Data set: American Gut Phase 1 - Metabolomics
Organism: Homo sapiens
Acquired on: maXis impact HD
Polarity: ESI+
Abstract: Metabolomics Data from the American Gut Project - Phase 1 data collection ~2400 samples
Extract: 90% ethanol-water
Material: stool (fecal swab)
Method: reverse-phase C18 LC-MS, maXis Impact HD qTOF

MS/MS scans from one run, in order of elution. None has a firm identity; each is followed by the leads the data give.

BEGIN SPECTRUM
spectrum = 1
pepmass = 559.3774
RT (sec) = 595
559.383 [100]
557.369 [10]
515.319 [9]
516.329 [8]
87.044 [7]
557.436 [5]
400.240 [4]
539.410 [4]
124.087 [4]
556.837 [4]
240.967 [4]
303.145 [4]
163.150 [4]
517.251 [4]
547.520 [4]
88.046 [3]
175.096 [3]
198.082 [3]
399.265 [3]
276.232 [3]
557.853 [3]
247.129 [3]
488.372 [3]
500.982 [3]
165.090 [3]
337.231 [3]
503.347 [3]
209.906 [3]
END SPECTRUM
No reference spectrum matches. No confident formula. By mass alone: 124.087 C6H10N3+, 87.044 C4H7O2+.

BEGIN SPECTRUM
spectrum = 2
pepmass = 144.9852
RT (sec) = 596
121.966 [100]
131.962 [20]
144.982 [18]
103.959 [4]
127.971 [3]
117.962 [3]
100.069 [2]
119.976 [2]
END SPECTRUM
Best ion formula, uncertain: C5H2N2NaS+. Some main peaks are unassigned, so the spectrum may be mixed.

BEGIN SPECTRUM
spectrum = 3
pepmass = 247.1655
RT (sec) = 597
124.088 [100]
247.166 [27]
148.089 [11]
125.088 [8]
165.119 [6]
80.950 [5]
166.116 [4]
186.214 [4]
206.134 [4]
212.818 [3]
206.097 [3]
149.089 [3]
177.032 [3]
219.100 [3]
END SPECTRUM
Best ion formula, uncertain: C12H19N6+. This scan alone may not settle the call.

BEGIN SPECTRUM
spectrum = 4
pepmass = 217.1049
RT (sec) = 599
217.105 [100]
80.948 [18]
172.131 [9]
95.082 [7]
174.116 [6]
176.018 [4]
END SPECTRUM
Likely inorganic or metal-containing ion. This scan alone may not settle the call.

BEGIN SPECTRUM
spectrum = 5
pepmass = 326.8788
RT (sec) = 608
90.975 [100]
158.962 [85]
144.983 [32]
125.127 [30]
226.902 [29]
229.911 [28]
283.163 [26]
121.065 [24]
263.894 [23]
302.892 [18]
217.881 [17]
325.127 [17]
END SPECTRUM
Likely inorganic or metal-containing ion.

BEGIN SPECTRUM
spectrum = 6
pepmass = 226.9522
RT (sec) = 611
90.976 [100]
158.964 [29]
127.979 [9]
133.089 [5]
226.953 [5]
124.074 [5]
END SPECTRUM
Probably not a sample metabolite as such: salt cluster ion, C3H3O6Na4+. This scan alone may not settle the call.

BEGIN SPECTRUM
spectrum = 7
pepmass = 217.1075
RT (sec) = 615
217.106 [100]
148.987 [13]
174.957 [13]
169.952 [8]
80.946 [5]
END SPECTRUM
Likely inorganic or metal-containing ion. This scan alone may not settle the call.

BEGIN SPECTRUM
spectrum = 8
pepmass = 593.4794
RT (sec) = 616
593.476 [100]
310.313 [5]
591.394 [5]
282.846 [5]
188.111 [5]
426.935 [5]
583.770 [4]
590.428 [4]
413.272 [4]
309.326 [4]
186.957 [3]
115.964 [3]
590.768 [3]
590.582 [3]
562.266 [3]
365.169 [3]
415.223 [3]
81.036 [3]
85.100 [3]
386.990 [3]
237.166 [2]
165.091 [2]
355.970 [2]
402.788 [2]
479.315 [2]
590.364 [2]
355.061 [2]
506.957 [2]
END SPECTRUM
Best ion formula, uncertain: C36H65O6+. This scan alone may not settle the call.

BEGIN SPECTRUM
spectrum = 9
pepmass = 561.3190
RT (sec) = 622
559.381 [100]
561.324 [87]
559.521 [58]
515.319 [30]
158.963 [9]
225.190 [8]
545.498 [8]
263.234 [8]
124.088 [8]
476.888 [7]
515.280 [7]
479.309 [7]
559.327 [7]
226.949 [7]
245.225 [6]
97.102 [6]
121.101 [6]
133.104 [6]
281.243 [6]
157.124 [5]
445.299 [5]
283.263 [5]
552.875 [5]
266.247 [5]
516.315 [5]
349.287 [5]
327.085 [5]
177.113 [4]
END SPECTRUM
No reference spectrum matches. No confident formula. By mass alone: 121.101 C9H13+, 97.102 C7H13+.

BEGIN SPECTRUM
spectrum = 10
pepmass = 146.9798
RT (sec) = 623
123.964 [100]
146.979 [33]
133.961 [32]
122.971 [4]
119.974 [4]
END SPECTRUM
Likely inorganic or metal-containing ion.

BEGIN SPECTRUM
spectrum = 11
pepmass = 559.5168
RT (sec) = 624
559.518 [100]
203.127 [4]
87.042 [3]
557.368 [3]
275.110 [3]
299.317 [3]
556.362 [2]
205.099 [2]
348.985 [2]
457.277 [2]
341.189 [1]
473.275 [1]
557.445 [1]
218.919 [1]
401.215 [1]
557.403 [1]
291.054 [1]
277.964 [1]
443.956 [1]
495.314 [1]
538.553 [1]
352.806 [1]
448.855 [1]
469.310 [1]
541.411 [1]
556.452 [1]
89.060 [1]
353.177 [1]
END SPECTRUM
Best ion formula, uncertain: C34H68N2NaO2+. Another ion of the same compound would help confirm this.

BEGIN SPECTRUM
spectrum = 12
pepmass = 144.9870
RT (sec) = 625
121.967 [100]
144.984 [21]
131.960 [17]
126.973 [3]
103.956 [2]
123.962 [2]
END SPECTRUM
Likely inorganic or metal-containing ion.

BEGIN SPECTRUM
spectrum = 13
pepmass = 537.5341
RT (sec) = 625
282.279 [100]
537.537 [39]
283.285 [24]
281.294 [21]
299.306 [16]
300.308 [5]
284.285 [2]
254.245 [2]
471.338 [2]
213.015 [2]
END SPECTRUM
[M+H]+ of C34H68N2O2; a weak lead is N-[2-(hexadecanoylamino)ethyl]hexadecanamide, CCCCCCCCCCCCCCCC(=O)NCCNC(=O)CCCCCCCCCCCCCCC or something close to it. Class: Fatty Acyls.
Fragment ions: 537.537: C34H69N2O2+ (precursor) | 299.306: C18H39N2O+ | 282.279: C18H36NO+ | 281.294: C18H37N2+
Ranked candidates for C34H68N2O2 [M+H]+: N-[2-(hexadecanoylamino)ethyl]hexadecanamide, CCCCCCCCCCCCCCCC(=O)NCCNC(=O)CCCCCCCCCCCCCCC 0.66 | something else 0.34

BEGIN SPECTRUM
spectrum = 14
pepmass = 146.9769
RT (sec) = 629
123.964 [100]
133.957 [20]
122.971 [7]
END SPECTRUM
Likely inorganic or metal-containing ion.
